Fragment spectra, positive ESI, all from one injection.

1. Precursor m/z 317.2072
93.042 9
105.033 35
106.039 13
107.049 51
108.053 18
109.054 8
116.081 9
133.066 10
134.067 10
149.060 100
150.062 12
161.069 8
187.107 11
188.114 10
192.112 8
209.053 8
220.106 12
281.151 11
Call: Tentative composition C20H29O3+. A better scan would help confirm this. Observed at 3.1 min.
Annotated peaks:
- 105.033 C7H5O+
- 107.049 C7H7O+
- 149.060 C9H9O2+
Structure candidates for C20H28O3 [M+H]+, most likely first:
- CC(C)c1cc(C=O)c(C2(C)CCCC(C)(C)C2C=O)cc1O, p=24%
- none of these, p=76%

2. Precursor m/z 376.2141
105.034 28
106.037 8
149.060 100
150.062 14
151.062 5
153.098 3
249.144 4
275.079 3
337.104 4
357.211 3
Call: Tentative composition C21H30NO5+. Observed at 5.4 min.
Annotated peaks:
- 105.034 C7H5O+
- 149.060 C9H9O2+

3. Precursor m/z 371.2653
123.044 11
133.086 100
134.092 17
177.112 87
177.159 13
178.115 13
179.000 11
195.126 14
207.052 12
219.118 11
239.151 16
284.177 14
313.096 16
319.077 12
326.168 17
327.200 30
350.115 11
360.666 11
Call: Tentative composition C18H35N4O4+. This spectrum alone may not be enough to confirm it. Observed at 2.4 min.
Annotated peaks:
- 123.044 C7H7O2+
- 134.092 C4H12N3O2+
- 177.159 C8H21N2O2+
- 327.200 C15H27N4O4+ loss of C3H8

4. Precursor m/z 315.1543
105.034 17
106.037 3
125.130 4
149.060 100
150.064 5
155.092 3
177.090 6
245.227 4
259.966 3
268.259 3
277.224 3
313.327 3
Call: Tentative composition C17H24NaO4+. Observed at 5.3 min.
Annotated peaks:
- 105.034 C7H5O+
- 125.130 C9H17+
- 149.060 C9H9O2+
- 177.090 C11H13O2+
Structure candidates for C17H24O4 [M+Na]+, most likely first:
- 2-octanoyloxyethyl benzoate, CCCCCCCC(=O)OCCOC(=O)c1ccccc1, p=18%
- 2-(2-ethylhexanoyloxy)ethyl benzoate, CCCCC(CC)C(=O)OCCOC(=O)c1ccccc1, p=5%
- none of these, p=77%

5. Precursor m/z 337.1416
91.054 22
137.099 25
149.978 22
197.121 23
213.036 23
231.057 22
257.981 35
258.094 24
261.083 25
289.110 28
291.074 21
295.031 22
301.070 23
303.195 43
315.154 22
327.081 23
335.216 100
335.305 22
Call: Tentative composition C19H22NaO4+. This ion alone may not settle the call. Observed at 4.1 min.

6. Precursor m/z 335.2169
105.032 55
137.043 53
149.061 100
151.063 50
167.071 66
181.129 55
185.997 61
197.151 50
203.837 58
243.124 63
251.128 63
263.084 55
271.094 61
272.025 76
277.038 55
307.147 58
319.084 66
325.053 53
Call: Tentative composition C18H32NaO4+. This ion alone may not settle the call. Some main peaks are unassigned, so the spectrum may be mixed. Observed at 3.2 min.

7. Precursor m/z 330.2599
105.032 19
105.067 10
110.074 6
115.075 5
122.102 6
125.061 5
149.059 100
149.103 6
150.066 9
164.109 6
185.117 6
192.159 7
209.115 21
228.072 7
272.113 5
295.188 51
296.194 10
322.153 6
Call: Tentative composition C18H36NO4+. A better scan would help confirm this. Observed at 3.8 min.
Annotated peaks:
- 105.032 C7H5O+
- 115.075 C6H11O2+
- 149.059 C9H9O2+
- 185.117 C10H17O3+
- 192.159 C9H22NO3+

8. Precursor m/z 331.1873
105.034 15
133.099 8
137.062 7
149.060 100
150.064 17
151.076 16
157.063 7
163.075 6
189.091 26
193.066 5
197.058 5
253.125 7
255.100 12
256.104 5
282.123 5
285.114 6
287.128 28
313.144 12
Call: Tentative composition C20H27O4+. A better scan would help confirm this. Observed at 3.3 min.
Annotated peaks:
- 105.034 C7H5O+
- 133.099 C10H13+
- 149.060 C9H9O2+
- 151.076 C9H11O2+
- 157.063 C11H9O+
- 163.075 C10H11O2+
- 189.091 C12H13O2+
- 287.128 C17H19O4+ loss of C3H8

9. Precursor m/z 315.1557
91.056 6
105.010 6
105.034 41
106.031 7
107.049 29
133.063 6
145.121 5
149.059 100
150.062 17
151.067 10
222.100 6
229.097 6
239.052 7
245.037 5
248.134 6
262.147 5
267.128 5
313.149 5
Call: Likely Platyphyllonol, O=C(CCc1ccc(O)cc1)CC(O)CCc1ccc(O)cc1 or a close isomer (C19H22O4, [M+H]+). A better scan would help confirm this. Observed at 4.3 min.
Annotated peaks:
- 105.034 C7H5O+
- 107.049 C7H7O+
- 133.063 C9H9O+
- 145.121 C8H17O2+
- 149.059 C9H9O2+
Structure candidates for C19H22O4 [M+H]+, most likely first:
- Platyphyllonol, O=C(CCc1ccc(O)cc1)CC(O)CCc1ccc(O)cc1, p=33%
- none of these, p=67%

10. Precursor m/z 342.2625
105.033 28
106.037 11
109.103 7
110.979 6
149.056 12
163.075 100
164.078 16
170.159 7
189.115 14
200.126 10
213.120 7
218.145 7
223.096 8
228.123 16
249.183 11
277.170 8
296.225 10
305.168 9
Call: Tentative composition C19H36NO4+. Observed at 4.4 min.
Annotated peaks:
- 105.033 C7H5O+
- 163.075 C10H11O2+
- 200.126 C10H18NO3+
- 228.123 C11H18NO4+
- 249.183 C16H25O2+ loss of C3H11NO2

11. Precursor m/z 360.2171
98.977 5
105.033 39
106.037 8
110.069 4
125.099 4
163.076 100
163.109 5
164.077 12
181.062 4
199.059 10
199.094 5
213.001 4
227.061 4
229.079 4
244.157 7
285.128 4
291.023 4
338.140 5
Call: Tentative composition C21H30NO4+. This ion alone may not settle the call. Observed at 1.6 min.
Annotated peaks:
- 105.033 C7H5O+
- 163.076 C10H11O2+
- 163.109 C11H15O+
- 181.062 C13H9O+
- 199.094 C10H15O4+

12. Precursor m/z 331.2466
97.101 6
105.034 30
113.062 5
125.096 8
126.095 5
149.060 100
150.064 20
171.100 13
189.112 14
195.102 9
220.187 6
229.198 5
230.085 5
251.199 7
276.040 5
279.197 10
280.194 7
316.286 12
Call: Tentatively 9-(9-hydroxynonoxy)-9-oxononanoic acid, O=C(O)CCCCCCCC(=O)OCCCCCCCCCO (C18H34O5, [M+H]+). A better scan would help confirm this. Observed at 4.7 min.
Annotated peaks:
- 97.101 C7H13+
- 105.034 C7H5O+
- 125.096 C8H13O+
- 149.060 C9H9O2+
- 171.100 C9H15O3+
- 189.112 C9H17O4+
- 251.199 C16H27O2+ loss of C2H8O3
- 279.197 C17H27O3+ loss of CH8O2
Structure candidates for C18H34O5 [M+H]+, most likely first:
- 9-(9-hydroxynonoxy)-9-oxononanoic acid, O=C(O)CCCCCCCC(=O)OCCCCCCCCCO, p=55%
- none of these, p=45%

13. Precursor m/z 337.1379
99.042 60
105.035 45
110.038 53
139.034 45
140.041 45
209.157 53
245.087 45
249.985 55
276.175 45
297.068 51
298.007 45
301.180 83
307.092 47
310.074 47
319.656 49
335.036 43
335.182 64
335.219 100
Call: Tentative composition C19H22NaO4+. This ion alone may not settle the call. Observed at 4.1 min.

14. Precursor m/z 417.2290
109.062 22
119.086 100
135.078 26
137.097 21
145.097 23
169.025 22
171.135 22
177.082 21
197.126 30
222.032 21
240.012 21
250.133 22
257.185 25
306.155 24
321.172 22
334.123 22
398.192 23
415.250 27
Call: Tentative composition C24H33O6+. This spectrum alone may not be enough to confirm it. Observed at 5.2 min.

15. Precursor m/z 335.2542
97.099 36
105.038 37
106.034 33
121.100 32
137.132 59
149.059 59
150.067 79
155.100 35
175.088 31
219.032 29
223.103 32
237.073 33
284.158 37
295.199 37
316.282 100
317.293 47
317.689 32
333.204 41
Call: Tentative composition C19H36NaO3+. This ion alone may not settle the call. Observed at 4.8 min.

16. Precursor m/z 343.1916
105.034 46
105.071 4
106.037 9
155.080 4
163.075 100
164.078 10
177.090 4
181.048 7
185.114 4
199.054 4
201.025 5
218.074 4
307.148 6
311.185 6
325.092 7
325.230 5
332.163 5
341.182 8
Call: Tentative composition C21H27O4+. Observed at 3.1 min.
Annotated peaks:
- 105.034 C7H5O+
- 105.071 C8H9+
- 163.075 C10H11O2+
- 177.090 C11H13O2+
- 181.048 C9H9O4+

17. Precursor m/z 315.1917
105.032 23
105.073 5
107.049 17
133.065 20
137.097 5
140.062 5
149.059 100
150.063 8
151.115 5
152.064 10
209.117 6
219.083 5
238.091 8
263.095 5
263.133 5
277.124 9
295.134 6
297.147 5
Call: Tentative composition C20H27O3+. A better scan would help confirm this. Observed at 3.6 min.
Annotated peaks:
- 105.032 C7H5O+
- 107.049 C7H7O+
- 133.065 C9H9O+
- 137.097 C9H13O+
- 149.059 C9H9O2+
- 209.117 C12H17O3+
Structure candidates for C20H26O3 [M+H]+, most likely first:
- Estradiol acetate, CC(=O)Oc1ccc2c(c1)CCC1C2CCC2(C)C(O)CCC12, p=17%
- none of these, p=83%

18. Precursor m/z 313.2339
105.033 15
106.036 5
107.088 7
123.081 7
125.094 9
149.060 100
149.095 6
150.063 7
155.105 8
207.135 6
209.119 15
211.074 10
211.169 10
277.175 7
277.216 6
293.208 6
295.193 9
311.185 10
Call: Tentative composition C18H33O4+. A better scan would help confirm this. Observed at 3.8 min.
Annotated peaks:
- 105.033 C7H5O+
- 123.081 C8H11O+
- 125.094 C8H13O+
- 149.060 C9H9O2+
- 149.095 C10H13O+
- 155.105 C9H15O2+
- 211.169 C13H23O2+
- 277.216 C18H29O2+ loss of 2 H2O

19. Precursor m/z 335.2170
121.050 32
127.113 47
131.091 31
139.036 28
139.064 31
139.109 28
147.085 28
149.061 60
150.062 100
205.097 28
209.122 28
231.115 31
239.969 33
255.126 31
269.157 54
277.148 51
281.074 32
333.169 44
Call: Tentative composition C18H32NaO4+. This ion alone may not settle the call. Observed at 3.8 min.

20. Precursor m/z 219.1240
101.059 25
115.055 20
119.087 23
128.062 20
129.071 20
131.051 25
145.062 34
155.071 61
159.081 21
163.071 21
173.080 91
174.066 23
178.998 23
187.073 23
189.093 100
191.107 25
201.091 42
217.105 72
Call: Composition C10H19O5+; not identified further. A better scan would help confirm this. Observed at 2.7 min.

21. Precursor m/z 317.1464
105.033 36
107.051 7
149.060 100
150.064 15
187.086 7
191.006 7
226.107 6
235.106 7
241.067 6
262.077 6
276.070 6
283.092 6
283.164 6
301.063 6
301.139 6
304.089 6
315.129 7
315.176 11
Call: Tentative composition C17H21N2O4+. A better scan would help confirm this. Observed at 3.6 min.
Annotated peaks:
- 105.033 C7H5O+
- 149.060 C9H9O2+
- 187.086 C11H11N2O+
- 226.107 C11H16NO4+ loss of C6H5N
- 235.106 C12H15N2O3+ loss of C5H6O

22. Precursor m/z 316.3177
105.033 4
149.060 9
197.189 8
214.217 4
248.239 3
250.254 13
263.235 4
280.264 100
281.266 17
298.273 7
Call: Tentative composition C19H42NO2+. A better scan would help confirm this. Some main peaks are unassigned, so the spectrum may be mixed. Observed at 4.7 min.

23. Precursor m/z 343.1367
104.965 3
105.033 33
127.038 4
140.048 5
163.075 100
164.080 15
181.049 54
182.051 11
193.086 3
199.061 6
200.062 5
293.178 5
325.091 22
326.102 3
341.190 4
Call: Tentative composition C17H19N4O4+. A better scan would help confirm this. Observed at 2.9 min.
Annotated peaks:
- 105.033 C7H5O+
- 127.038 C6H7O3+
- 140.048 C10H6N+
- 163.075 C10H11O2+
- 199.061 C10H7N4O+

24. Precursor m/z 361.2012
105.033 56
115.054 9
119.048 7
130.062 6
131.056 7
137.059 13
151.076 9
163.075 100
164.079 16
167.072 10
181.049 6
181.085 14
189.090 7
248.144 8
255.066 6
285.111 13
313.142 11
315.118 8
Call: Tentative composition C21H29O5+. A better scan would help confirm this. Observed at 2.8 min.
Annotated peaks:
- 105.033 C7H5O+
- 115.054 C9H7+
- 119.048 C8H7O+
- 137.059 C8H9O2+
- 151.076 C9H11O2+
- 163.075 C10H11O2+
- 181.049 C9H9O4+
- 181.085 C10H13O3+
- 189.090 C12H13O2+
- 313.142 C19H21O4+ loss of C2H8O

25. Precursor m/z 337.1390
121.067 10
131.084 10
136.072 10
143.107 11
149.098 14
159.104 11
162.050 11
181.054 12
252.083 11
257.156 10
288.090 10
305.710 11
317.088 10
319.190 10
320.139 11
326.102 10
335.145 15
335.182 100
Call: Tentative composition C19H22NaO4+. This ion alone may not settle the call. Observed at 3.3 min.

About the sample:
Organism: Homo sapiens
Mass spectrometer: maXis
Preparation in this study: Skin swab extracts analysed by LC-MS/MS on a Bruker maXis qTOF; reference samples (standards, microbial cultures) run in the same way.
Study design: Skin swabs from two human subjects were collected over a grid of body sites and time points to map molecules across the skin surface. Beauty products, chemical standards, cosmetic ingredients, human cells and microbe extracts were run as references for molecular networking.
Sample: material: skin swab
Project: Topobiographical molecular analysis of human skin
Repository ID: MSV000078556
